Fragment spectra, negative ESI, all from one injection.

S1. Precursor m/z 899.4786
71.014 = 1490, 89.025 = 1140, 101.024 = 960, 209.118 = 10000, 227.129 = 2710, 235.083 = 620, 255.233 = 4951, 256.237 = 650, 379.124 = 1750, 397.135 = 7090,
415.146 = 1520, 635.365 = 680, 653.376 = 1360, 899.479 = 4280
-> Low-mass fragments fit 101.024 C4H5O3-, 89.025 C3H5O3-, 71.014 C3H3O2-. Collision energy 27.5.

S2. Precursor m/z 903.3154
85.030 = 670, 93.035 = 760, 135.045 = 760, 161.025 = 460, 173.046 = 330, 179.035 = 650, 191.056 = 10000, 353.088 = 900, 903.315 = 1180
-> Low-mass fragments fit 93.035 C6H5O-, 85.030 C4H5O2-. Collision energy 27.5.

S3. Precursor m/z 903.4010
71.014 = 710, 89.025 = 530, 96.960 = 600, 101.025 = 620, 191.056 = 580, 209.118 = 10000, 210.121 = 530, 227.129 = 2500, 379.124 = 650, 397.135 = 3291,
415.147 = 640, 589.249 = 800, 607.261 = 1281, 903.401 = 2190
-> Low-mass fragments fit 101.025 C4H5O3-, 89.025 C3H5O3-, 71.014 C3H3O2-. Collision energy 27.5.

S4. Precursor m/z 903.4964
71.014 = 2070 "C3H3O2-", 85.030 = 600 "C4H5O2-", 89.025 = 1720 "C3H5O3-", 101.025 = 1379 "C4H5O3-", 113.025 = 890 "C5H5O3-", 125.025 = 680 "C6H5O3-", 179.056 = 640 "C6H11O6-", 201.113 = 8701 "C10H17O4-", 209.118 = 10000 "C12H17O3-", 227.129 = 1160 "C12H19O4-",
277.217 = 6162 "C18H29O2-", 379.125 = 990 "C15H23O11-", 397.135 = 5571 "C15H25O12-", 415.146 = 1410 "C15H27O13-"
-> Ion formula probably C45H75O18-. (p = 0.63). Collision energy 27.5.

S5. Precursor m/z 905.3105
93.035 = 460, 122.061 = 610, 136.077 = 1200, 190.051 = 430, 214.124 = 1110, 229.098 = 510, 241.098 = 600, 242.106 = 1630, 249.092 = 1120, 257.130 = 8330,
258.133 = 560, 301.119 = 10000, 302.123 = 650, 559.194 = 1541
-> Low-mass fragments fit 136.077 C8H10NO-, 122.061 C7H8NO-. Collision energy 27.5.

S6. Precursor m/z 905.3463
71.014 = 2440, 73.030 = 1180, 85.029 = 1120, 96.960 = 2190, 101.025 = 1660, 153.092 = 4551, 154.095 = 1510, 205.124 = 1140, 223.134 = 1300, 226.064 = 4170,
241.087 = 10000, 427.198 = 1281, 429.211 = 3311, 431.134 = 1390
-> Low-mass fragments fit 101.025 C4H5O3-, 85.029 C4H5O2-, 73.030 C3H5O2-, 71.014 C3H3O2-. Collision energy 27.5.

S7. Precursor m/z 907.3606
67.019 = 1240 "C4H3O-", 71.014 = 980 "C3H3O2-", 87.009 = 1510 "C3H3O3-", 93.035 = 8638 "C6H5O-", 111.045 = 1230 "C6H7O2-", 134.037 = 900, 135.045 = 1520 "C8H7O2-", 173.046 = 4199 "C7H9O5-", 191.056 = 5371 "C7H11O6-", 209.155 = 800 "C13H21O2-",
275.093 = 750 "C15H15O5-", 413.218 = 1300 "C21H33O8-", 449.145 = 10000 "C22H25O10-", 450.149 = 1160
-> Ion formula probably C44H59O20-. (p = 0.77). Collision energy 27.5.

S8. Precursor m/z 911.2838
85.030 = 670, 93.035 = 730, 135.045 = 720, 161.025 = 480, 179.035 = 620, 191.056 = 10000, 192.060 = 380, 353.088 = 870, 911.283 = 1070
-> Low-mass fragments fit 93.035 C6H5O-, 85.030 C4H5O2-. Collision energy 27.5.

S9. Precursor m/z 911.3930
71.014 = 7852 "C3H3O2-", 73.030 = 9731 "C3H5O2-", 83.014 = 3110 "C4H3O2-", 85.030 = 1360 "C4H5O2-", 89.025 = 2469 "C3H5O3-", 101.025 = 10000 "C4H5O3-", 113.025 = 4341 "C5H5O3-", 119.035 = 1379 "C4H7O4-", 131.035 = 1050 "C5H7O4-", 137.097 = 2250 "C9H13O-",
143.035 = 1370 "C6H7O4-", 149.046 = 2510 "C5H9O5-", 161.046 = 4670 "C6H9O5-", 221.067 = 1740 "C8H13O7-"
-> Ion formula probably C44H63O20-. (p = 0.78). Collision energy 27.5.
Ranked candidates for C22H32O10 [2M-H]-: CC1=CC(=O)CC(C)(C)C1C=CC(C)OC1OC(COC(=O)CC(=O)O)C(O)C(O)C1O (in silico) 18%; something else 82%

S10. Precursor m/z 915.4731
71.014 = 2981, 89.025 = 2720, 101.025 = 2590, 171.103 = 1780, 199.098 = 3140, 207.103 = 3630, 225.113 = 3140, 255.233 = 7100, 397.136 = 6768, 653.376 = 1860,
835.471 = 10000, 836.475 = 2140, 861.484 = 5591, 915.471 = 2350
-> Low-mass fragments fit 171.103 C9H15O3-, 101.025 C4H5O3-, 89.025 C3H5O3-, 71.014 C3H3O2-. Collision energy 27.5.

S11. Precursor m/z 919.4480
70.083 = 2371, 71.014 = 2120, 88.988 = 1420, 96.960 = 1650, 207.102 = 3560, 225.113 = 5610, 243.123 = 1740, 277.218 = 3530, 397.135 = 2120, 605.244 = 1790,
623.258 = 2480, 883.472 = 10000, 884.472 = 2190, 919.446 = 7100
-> Losses from the precursor: HCl to 883.472. Low-mass fragments fit 71.014 C3H3O2-. Collision energy 27.5.

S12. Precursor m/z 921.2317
99.045 = 1331 "C5H7O2-", 125.025 = 1680 "C6H5O3-", 139.004 = 1740, 153.019 = 2549 "C7H5O4-", 154.027 = 2549 "C7H6O4-•", 168.043 = 1740 "C8H8O4-•", 169.051 = 3311 "C8H9O4-", 255.030 = 6348, 283.025 = 6309, 284.032 = 3689 "C15H8O6-•",
285.041 = 8989 "C15H9O6-", 331.103 = 1460 "C14H19O9-", 447.093 = 10000 "C21H19O11-", 475.146 = 4561 "C20H27O13-"
-> Ion formula probably C41H45O24-. Class: Flavonoids. (p = 0.85). Collision energy 27.5.

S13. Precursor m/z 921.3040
284.033 = 4021 "C15H8O6-•", 285.041 = 9092 "C15H9O6-", 286.044 = 580, 447.093 = 10000 "C21H19O11-", 448.097 = 980
-> Ion formula probably C43H53O22-. Class: Flavonoids. (p = 0.68). Collision energy 27.5.

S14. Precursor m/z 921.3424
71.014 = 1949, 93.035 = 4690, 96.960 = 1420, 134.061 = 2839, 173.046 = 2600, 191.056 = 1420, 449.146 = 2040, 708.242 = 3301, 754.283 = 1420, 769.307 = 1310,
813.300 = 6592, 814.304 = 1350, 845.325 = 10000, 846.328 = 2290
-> Low-mass fragments fit 173.046 C7H9O5-, 93.035 C6H5O-, 71.014 C3H3O2-. Collision energy 27.5.

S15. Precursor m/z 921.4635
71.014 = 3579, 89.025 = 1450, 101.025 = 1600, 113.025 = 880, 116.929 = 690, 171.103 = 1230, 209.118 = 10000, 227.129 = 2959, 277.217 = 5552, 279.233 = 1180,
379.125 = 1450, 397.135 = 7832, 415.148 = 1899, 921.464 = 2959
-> Low-mass fragments fit 171.103 C9H15O3-, 113.025 C5H5O3-, 101.025 C4H5O3-, 89.025 C3H5O3-, 71.014 C3H3O2-. Collision energy 27.5.

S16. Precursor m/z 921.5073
71.014 = 1650 "C3H3O2-", 89.025 = 980 "C3H5O3-", 97.030 = 1060 "C5H5O2-", 99.009 = 1980 "C4H3O3-", 101.025 = 1140 "C4H5O3-", 181.123 = 1970 "C11H17O2-", 207.103 = 4939 "C12H15O3-", 225.113 = 6812 "C12H17O4-", 243.124 = 2240 "C12H19O5-", 255.233 = 6260 "C16H31O2-",
397.135 = 1200 "C15H25O12-", 605.246 = 1680 "C27H41O15-", 861.486 = 10000 "C43H73O17-", 862.492 = 2140
-> Ion formula probably C45H77O19-. (p = 0.59). Collision energy 27.5.

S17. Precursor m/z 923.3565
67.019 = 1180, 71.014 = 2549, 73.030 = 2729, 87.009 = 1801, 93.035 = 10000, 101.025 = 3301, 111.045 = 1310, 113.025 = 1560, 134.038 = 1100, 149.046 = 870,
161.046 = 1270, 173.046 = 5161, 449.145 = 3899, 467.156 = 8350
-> Low-mass fragments fit 161.046 C6H9O5-, 149.046 C5H9O5-, 113.025 C5H5O3-, 111.045 C6H7O2-, 101.025 C4H5O3-, 93.035 C6H5O-, 87.009 C3H3O3-, 73.030 C3H5O2-, 71.014 C3H3O2-, 67.019 C4H3O-. Collision energy 27.5.

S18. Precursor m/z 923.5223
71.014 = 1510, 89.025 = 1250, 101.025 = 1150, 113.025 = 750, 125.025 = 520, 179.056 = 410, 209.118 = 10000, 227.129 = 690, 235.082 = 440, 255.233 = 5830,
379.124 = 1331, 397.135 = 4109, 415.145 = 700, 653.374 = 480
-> Low-mass fragments fit 125.025 C6H5O3-, 113.025 C5H5O3-, 101.025 C4H5O3-, 89.025 C3H5O3-, 71.014 C3H3O2-. Collision energy 27.5.

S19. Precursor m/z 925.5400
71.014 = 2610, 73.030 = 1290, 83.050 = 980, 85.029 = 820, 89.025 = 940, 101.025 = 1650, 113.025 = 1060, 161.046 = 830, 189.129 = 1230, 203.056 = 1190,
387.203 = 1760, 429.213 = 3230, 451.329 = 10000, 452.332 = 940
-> Low-mass fragments fit 113.025 C5H5O3-, 101.025 C4H5O3-, 89.025 C3H5O3-, 85.029 C4H5O2-, 83.050 C5H7O-, 73.030 C3H5O2-, 71.014 C3H3O2-. Collision energy 27.5.

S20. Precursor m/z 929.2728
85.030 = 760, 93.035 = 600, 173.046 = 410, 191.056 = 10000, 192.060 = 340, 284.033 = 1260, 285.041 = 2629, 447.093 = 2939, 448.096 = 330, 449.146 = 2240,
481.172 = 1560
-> Low-mass fragments fit 93.035 C6H5O-, 85.030 C4H5O2-. Collision energy 27.5.

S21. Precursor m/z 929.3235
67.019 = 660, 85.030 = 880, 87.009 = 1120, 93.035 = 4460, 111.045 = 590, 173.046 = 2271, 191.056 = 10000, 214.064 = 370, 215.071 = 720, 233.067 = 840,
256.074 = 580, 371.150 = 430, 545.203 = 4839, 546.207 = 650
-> Low-mass fragments fit 173.046 C7H9O5-, 111.045 C6H7O2-, 93.035 C6H5O-, 87.009 C3H3O3-, 85.030 C4H5O2-, 67.019 C4H3O-. Collision energy 27.5.

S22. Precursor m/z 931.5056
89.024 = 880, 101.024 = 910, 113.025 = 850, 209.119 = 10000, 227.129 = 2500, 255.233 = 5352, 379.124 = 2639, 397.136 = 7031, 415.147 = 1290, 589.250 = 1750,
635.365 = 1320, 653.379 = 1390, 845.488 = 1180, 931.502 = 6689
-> Low-mass fragments fit 113.025 C5H5O3-, 101.024 C4H5O3-, 89.024 C3H5O3-. Collision energy 27.5.

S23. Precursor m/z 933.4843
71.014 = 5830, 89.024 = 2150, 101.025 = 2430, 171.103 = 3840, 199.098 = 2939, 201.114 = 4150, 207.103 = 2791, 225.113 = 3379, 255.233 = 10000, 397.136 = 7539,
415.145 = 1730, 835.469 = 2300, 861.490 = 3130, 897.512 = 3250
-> Low-mass fragments fit 171.103 C9H15O3-, 101.025 C4H5O3-, 89.024 C3H5O3-, 71.014 C3H3O2-. Collision energy 27.5.

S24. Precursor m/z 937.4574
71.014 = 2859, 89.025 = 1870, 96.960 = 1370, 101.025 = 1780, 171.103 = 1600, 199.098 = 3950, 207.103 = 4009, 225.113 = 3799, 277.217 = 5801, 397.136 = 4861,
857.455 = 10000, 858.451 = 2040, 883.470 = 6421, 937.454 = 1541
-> Low-mass fragments fit 171.103 C9H15O3-, 101.025 C4H5O3-, 89.025 C3H5O3-, 71.014 C3H3O2-. Collision energy 27.5.

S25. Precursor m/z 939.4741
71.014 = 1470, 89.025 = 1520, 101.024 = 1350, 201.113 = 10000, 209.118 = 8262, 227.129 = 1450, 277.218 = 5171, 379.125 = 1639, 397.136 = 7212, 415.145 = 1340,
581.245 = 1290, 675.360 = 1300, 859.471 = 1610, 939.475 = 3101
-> Low-mass fragments fit 101.024 C4H5O3-, 89.025 C3H5O3-, 71.014 C3H3O2-. Collision energy 27.5.

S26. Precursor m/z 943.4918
71.014 = 2681 "C3H3O2-", 89.025 = 2170 "C3H5O3-", 97.030 = 1170 "C5H5O2-", 101.025 = 2220 "C4H5O3-", 109.066 = 3301 "C7H9O-", 113.025 = 1320 "C5H5O3-", 163.113 = 1670 "C11H15O-", 207.103 = 10000 "C12H15O3-", 225.113 = 4209 "C12H17O4-", 277.218 = 7520 "C18H29O2-",
397.136 = 6338 "C15H25O12-", 415.146 = 1479 "C15H27O13-", 883.471 = 7280 "C45H71O17-", 884.472 = 1760
-> Ion formula probably C47H75O19-. (p = 0.81). Collision energy 27.5.

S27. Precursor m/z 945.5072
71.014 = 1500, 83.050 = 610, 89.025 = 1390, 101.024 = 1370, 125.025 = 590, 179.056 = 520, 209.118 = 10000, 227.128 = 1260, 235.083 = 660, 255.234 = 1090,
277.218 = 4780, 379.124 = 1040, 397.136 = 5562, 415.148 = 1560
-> Low-mass fragments fit 125.025 C6H5O3-, 101.024 C4H5O3-, 89.025 C3H5O3-, 83.050 C5H7O-, 71.014 C3H3O2-. Collision energy 27.5.

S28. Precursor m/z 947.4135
71.014 = 8232 "C3H3O2-", 73.030 = 3821 "C3H5O2-", 83.014 = 1320 "C4H3O2-", 85.030 = 1830 "C4H5O2-", 101.025 = 4060 "C4H5O3-", 113.025 = 1820 "C5H5O3-", 137.097 = 1220 "C9H13O-", 161.046 = 3770 "C6H9O5-", 189.129 = 4919 "C13H17O-", 203.056 = 10000 "C8H11O6-",
207.139 = 3030 "C13H19O2-", 225.149 = 2390 "C13H21O3-", 369.193 = 1730 "C19H29O7-", 429.213 = 8521 "C21H33O9-"
-> Ion formula probably C44H67O22-. (p = 0.81). Collision energy 27.5.

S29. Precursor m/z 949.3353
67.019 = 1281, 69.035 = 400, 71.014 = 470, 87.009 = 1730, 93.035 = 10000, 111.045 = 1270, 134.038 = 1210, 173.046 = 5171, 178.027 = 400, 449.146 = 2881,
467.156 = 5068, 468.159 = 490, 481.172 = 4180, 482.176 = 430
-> Low-mass fragments fit 111.045 C6H7O2-, 93.035 C6H5O-, 87.009 C3H3O3-, 67.019 C4H3O-. Collision energy 27.5.

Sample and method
Organism listed for the study: Juncus setchuensis
Instrument: Q Exactive
Title: Reference metabolome of Juncus setchuensis, several tissues, redundant spectra removed
